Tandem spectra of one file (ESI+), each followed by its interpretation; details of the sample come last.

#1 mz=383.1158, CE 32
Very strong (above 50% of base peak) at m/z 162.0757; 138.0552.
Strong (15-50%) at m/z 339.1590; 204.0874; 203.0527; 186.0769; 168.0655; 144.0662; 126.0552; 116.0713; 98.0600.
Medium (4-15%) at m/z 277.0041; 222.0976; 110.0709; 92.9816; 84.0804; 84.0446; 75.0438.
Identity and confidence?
Losses from the precursor: C6H12O6 to 203.0527. Low-mass fragments fit 168.0655 C8H10NO3+, 144.0662 C6H10NO3+, 138.0552 C7H8NO2+, 126.0552 C6H8NO2+, 116.0713 C5H10NO2+, 110.0709 C5H8N3+, 98.0600 C5H8NO+, 84.0804 C5H10N+, 84.0446 C4H6NO+, 75.0438 C3H7O2+. It comes off at 0.7 min.

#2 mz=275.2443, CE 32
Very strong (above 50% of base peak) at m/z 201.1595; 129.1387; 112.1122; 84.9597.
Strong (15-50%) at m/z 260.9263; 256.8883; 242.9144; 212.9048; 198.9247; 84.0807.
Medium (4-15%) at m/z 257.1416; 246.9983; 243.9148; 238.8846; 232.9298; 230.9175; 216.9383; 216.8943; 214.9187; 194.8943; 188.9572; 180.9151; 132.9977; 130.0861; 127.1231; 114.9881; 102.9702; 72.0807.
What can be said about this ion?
Low-mass fragments fit 130.0861 C6H12NO2+, 129.1387 C7H17N2+, 127.1231 C7H15N2+, 112.1122 C7H14N+, 84.0807 C5H10N+, 72.0807 C4H10N+. Commonly read as 84.0807 (lysine or pipecolate immonium), though other structures fit. It comes off at 0.5 min.

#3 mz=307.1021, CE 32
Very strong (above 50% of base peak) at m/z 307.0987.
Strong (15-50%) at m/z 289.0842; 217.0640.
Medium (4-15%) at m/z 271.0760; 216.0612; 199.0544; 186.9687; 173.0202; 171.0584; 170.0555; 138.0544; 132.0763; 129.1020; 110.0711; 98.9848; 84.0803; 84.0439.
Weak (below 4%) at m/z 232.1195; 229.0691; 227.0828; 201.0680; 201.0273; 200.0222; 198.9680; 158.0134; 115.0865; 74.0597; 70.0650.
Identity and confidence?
Low-mass fragments fit 129.1020 C6H13N2O+, 115.0865 C5H11N2O+, 110.0711 C5H8N3+, 84.0803 C5H10N+, 84.0439 C4H6NO+, 74.0597 C3H8NO+, 70.0650 C4H8N+. Commonly read as 110.0711 (histidine immonium), 84.0803 (lysine or pipecolate immonium), 84.0439 (glutamate or glutamine fragment), though other structures fit. It comes off at 0.7 min.

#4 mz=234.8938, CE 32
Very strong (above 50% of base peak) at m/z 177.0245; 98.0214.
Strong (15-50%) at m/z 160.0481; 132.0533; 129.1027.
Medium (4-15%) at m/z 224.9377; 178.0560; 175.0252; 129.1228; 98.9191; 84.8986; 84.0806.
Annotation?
Not annotated. The spectrum may be mixed. It comes off at 0.6 min.

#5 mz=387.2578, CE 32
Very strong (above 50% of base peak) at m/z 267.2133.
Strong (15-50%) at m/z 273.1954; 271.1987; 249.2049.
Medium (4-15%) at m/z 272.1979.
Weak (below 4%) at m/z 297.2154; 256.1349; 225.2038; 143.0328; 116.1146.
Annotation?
Ion formula C16H36N4NaO5+; adduct and structure open. This ion alone may not settle the call. It comes off at 0.5 min.

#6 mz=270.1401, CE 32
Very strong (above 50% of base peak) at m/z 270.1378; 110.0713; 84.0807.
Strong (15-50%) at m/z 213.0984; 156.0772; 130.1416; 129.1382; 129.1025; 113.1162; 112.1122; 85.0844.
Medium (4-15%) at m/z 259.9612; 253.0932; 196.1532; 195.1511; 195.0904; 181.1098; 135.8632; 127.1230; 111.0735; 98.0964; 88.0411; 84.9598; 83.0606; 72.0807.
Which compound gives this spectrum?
Low-mass fragments fit 129.1382 C7H17N2+, 129.1025 C6H13N2O+, 127.1230 C7H15N2+, 110.0713 C5H8N3+, 83.0606 C4H7N2+. Commonly read as 110.0713 (histidine immonium), though other structures fit. It comes off at 0.5 min.

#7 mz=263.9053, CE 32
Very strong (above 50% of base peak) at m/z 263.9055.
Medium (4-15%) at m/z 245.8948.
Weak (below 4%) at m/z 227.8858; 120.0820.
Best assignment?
Reads as inorganic or metal-containing ion. This scan alone may not settle the call. Confidence 0.78. It comes off at 0.1 min.

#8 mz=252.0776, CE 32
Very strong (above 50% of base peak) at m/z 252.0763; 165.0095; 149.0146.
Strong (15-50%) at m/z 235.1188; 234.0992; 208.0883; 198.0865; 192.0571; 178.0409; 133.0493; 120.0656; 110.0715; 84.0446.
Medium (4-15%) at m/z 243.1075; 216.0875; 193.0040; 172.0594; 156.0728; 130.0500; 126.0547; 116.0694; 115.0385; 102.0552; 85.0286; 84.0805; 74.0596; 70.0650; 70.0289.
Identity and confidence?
Formula candidates: C9H15N3NaO2S+ (score 0.11, explains 80%). Losses from the precursor: CO2 to 208.0883. Low-mass fragments fit 126.0547 C6H8NO2+, 110.0715 C5H8N3+, 85.0286 C4H5O2+, 84.0805 C5H10N+, 84.0446 C4H6NO+, 74.0596 C3H8NO+, 70.0650 C4H8N+, 70.0289 C3H4NO+. Commonly read as 110.0715 (histidine immonium), 84.0805 (lysine or pipecolate immonium), 84.0446 (glutamate or glutamine fragment), though other structures fit. The spectrum may be mixed. It comes off at 0.8 min.

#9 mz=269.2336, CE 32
Very strong (above 50% of base peak) at m/z 84.0808 [C5H10N+].
Strong (15-50%) at m/z 258.9645; 240.9536; 195.1498 [C11H19N2O+]; 195.0478; 129.1387 [C7H17N2+]; 127.1230 [C7H15N2+]; 112.1121 [C7H14N+].
Medium (4-15%) at m/z 259.9661; 256.0992; 242.0835; 240.1062; 238.0904; 230.9686; 230.0868; 226.0905; 214.0897; 213.0587; 212.9585; 183.0478; 171.0112; 143.0169; 124.0752 [C7H10NO+]; 115.1234 [C6H15N2+]; 98.0965 [C6H12N+]; 72.0807 [C4H10N+].
Weak (below 4%) at m/z 184.1824; 110.0966.
Which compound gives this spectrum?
Best ion formula, uncertain: C14H29N4O+. Confidence 0.57. It comes off at 0.5 min.

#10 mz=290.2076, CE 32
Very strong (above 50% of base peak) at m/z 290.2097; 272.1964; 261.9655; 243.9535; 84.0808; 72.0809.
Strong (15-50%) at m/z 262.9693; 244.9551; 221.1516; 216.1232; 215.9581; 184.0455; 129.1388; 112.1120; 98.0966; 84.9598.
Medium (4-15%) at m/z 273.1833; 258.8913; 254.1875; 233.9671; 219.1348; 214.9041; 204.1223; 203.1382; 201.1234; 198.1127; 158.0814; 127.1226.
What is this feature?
Losses from the precursor: H2O to 272.1964. Low-mass fragments fit 158.0814 C7H12NO3+, 129.1388 C7H17N2+, 127.1226 C7H15N2+, 112.1120 C7H14N+, 98.0966 C6H12N+, 84.0808 C5H10N+, 72.0809 C4H10N+. Commonly read as 84.0808 (lysine or pipecolate immonium), though other structures fit. The spectrum may be mixed. It comes off at 0.5 min.

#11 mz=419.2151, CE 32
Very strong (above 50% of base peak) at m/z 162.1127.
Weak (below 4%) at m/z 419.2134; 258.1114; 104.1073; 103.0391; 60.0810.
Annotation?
Low-mass fragments fit 162.1127 C7H16NO3+. It comes off at 0.7 min.

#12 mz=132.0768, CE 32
Very strong (above 50% of base peak) at m/z 132.0770 [C4H10N3O2+ (precursor)]; 90.0552 [C3H8NO2+].
Weak (below 4%) at m/z 58.6673.
Identity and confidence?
C4H10N3O2+; most likely C4H9N3O2 as [M+H]+. No structure assigned. This scan alone may not settle the call. Confidence 0.88. It comes off at 0.8 min.
Ranked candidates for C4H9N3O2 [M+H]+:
- Creatine, CN(CC(=O)O)C(=N)N (0.19)
- 2-carbamimidamidopropanoic acid, CC(NC(=N)N)C(=O)O (0.03)
- not listed (0.78)

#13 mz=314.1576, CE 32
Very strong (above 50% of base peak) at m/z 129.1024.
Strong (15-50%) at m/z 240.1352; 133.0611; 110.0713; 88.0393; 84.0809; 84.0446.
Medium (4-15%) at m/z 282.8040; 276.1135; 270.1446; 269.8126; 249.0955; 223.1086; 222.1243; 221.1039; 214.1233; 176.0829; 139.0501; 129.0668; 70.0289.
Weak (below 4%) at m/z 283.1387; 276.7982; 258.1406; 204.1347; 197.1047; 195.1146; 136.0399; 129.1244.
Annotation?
Low-mass fragments fit 129.1024 C6H13N2O+, 110.0713 C5H8N3+, 88.0393 C3H6NO2+, 84.0809 C5H10N+, 84.0446 C4H6NO+, 70.0289 C3H4NO+. Commonly read as 110.0713 (histidine immonium), 84.0809 (lysine or pipecolate immonium), 84.0446 (glutamate or glutamine fragment), though other structures fit. The spectrum may be mixed. It comes off at 0.9 min.

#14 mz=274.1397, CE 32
Very strong (above 50% of base peak) at m/z 228.0806; 128.0708 [C6H10NO2+]; 121.0284 [C7H5O2+].
Strong (15-50%) at m/z 274.1411 [C11H20N3O5+ (precursor)]; 256.1295 [C11H18N3O4+]; 238.1191 [C11H16N3O3+]; 197.0451; 196.0602 [C9H10NO4+]; 179.0333; 167.0339 [C8H7O4+]; 145.0974 [C6H13N2O2+]; 84.0446 [C4H6NO+].
Medium (4-15%) at m/z 232.0802; 221.0915 [C11H13N2O3+]; 214.0689; 210.1240 [C10H16N3O2+]; 172.0598 [C7H10NO4+]; 169.0068; 166.0503 [C8H8NO3+]; 151.0378; 150.0557 [C8H8NO2+]; 125.0175; 110.0599 [C6H8NO+]; 103.0388 [C4H7O3+]; 100.0757 [C5H10NO+]; 82.0656 [C5H8N+]; 60.0811 [C3H10N+]; 60.0449 [C2H6NO+].
Which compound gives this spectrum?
Best ion formula, uncertain: C11H20N3O5+. Confidence 0.76. It comes off at 0.8 min.

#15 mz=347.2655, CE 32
Very strong (above 50% of base peak) at m/z 232.9281; 214.9176; 129.1388 [C7H17N2+].
Strong (15-50%) at m/z 329.2546 [C16H33N4O3+]; 239.2236 [C13H27N4+]; 186.9226; 158.9278; 112.1122 [C7H14N+]; 84.0808 [C5H10N+].
Medium (4-15%) at m/z 347.2645 [C16H35N4O4+ (precursor)]; 318.8793; 311.2449 [C16H31N4O2+]; 300.8705; 293.2346 [C16H29N4O+]; 273.1823; 256.8778; 250.9395; 227.2227 [C12H27N4+]; 216.9537; 201.1241 [C9H17N2O3+]; 153.1389 [C9H17N2+]; 127.1231 [C7H15N2+]; 98.0964 [C6H12N+]; 84.9596.
Weak (below 4%) at m/z 255.1702; 170.9276; 140.9171; 72.0807.
Which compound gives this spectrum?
Ion formula C16H35N4O4+; adduct and structure open. Confidence 0.95. It comes off at 0.5 min.
Ranked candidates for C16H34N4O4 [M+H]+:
- OCC(O)C(O)C(O)C1=NCCCNCCCCNCCCNC1 (in silico) (0.15)
- not listed (0.85)

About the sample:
Source: Homo sapiens
Instrument: Thermo Q Exactive HF-X Orbitrap
Material: seminal plasma
Birth outcome: Not-live birth
Clinical group: normal semen quality
Run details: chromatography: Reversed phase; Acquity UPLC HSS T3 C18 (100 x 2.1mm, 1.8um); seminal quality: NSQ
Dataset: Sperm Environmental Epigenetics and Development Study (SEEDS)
